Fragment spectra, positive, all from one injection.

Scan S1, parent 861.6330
88.1132:12%;
89.1167:1%;
547.4606:5% "C37H64K+";
548.4784:4%;
549.4794:1%;
549.4910:2%;
550.4839:5% "C37H67K+•";
561.4863:2%;
562.4482:1%;
573.4715:2%;
573.4955:2%;
574.4938:15% "C37H66O4+•";
575.5052:2% "C37H67O4+";
576.4822:3%;
576.5059:7% "C39H69K+•";
578.5146:1%;
579.5352:2%;
601.5133:13% "C41H70K+";
601.5289:5% "C38H74KO2+";
601.5585:1%;
602.5226:52%;
604.5303:4%;
743.4663:4%;
795.6490:3% "C51H87O6+";
801.4183:2%;
844.6534:2%;
844.7136:10%;
861.6372:100% "precursor"
Annotation: Tentative composition C53H90KO6+. Eluted at 576 s.

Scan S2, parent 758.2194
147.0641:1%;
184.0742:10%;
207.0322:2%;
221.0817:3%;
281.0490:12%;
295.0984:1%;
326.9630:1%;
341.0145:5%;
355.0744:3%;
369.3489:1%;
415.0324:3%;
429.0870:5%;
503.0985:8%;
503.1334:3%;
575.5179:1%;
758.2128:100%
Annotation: Likely siloxane background ion. Eluted at 546 s.

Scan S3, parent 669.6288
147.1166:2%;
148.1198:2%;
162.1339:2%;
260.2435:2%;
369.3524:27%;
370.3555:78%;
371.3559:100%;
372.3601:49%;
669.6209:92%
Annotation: Ranked ion formulas (unconfirmed): C44H81N2O2+ (score 0.29, explains 77%). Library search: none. Eluted at 643 s.

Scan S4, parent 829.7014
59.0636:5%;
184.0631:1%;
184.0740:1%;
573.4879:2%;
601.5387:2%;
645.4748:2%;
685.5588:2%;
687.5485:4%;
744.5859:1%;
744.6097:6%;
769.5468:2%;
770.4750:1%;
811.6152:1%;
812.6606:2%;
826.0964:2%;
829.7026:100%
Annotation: Composition C51H93N2O6+; not identified further. Another ion of the same compound would help confirm this. Eluted at 567 s.

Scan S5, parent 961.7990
59.0632:4%;
599.5093:1%;
876.7099:13% "C56H94NO6+";
901.7168:13% "C58H95NO6+•";
903.7211:8% "C57H95N2O6+";
925.7211:3%;
961.7921:100% "precursor"
Annotation: Tentative composition C61H105N2O6+. Another ion of the same compound would help confirm this. Eluted at 603 s.

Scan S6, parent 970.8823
261.2174:1%;
573.4706:1%;
575.5243:1% "C34H71O6+";
599.4996:7% "C39H67O4+";
601.5117:5%;
603.5305:1% "C39H71O4+";
603.5552:1% "C36H75O6+";
671.5970:8% "C44H79O4+";
672.5810:1%;
673.6074:14%;
675.6193:2% "C43H81NO4+•";
697.6017:1%;
845.5157:1%;
885.7786:2% "C56H103NO6+•";
911.7868:1%;
912.7969:7% "C58H106NO6+";
953.8383:3%;
953.8640:2%;
953.9003:1%;
967.7131:1%;
970.8691:100% "precursor"
Annotation: Composition C62H116NO6+; not identified further. Eluted at 664 s.

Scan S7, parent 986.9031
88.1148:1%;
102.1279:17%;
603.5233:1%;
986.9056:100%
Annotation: Tentative composition C63H120NO6+. Eluted at 641 s.

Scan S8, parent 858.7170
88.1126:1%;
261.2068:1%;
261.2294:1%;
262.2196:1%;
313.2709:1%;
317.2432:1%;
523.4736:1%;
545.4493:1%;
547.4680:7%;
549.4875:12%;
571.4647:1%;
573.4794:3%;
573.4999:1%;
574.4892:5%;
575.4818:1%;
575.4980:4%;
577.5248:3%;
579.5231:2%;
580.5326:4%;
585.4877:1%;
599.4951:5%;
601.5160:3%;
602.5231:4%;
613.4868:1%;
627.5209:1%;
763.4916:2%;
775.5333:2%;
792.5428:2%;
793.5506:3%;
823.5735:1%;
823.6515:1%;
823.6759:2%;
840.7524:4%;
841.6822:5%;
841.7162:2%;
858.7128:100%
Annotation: Tentative composition C53H96NO7+. Eluted at 572 s.

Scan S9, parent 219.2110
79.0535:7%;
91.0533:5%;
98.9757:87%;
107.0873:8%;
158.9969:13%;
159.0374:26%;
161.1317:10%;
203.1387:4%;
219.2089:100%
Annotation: Fragments with one fitting formula: 161.1317 C12H17+, 79.0535 C6H7+. Formula: undetermined. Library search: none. Eluted at 657 s.

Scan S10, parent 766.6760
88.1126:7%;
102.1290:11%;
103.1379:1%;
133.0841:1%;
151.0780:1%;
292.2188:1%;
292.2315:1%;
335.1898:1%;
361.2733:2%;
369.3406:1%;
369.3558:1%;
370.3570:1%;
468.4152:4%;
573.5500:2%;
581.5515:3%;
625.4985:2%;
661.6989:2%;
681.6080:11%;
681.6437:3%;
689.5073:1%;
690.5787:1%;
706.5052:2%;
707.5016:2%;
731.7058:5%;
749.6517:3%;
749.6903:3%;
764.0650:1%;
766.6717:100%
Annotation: Losses from the precursor: NH3 to 749.6517. Fragments with one fitting formula: 88.1126 C5H14N+. Formula: undetermined. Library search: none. Eluted at 559 s.

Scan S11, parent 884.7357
573.4843:26% "C37H65O4+";
575.5007:49% "C37H67O4+";
587.4642:1%;
599.4967:2%;
601.5187:4% "C39H69O4+";
611.4619:2%;
613.4865:1%;
625.5137:4%;
849.6959:2% "C55H93O6+";
867.7042:15% "C55H95O7+";
884.7344:100% "precursor"
Annotation: Tentative composition C55H98NO7+. Eluted at 572 s.

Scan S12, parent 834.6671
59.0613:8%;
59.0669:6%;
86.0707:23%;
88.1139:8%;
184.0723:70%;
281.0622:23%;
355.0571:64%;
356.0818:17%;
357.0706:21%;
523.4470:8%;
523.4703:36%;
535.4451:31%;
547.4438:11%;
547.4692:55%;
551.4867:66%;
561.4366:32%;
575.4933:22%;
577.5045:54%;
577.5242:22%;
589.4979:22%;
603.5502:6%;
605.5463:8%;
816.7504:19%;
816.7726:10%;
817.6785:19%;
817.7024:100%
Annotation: Fragments with one fitting formula: 86.0707 C3H8N3+, 59.0613 C2H7N2+. Formula: undetermined. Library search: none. Eluted at 586 s.

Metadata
Study design: Lipidomics of HuH-7_Lok liver cells with stable overexpression of NAFLD-associated genes (TM6SF2 wild type and E167K variant) or antisense knockdown, grown in delipidated serum medium and loaded with oleic acid. The design compares variant and wild-type overexpression with vector controls, and knockdown with scrambled controls.
Method: positive mode QTOF
Run type: pooled QC
Study: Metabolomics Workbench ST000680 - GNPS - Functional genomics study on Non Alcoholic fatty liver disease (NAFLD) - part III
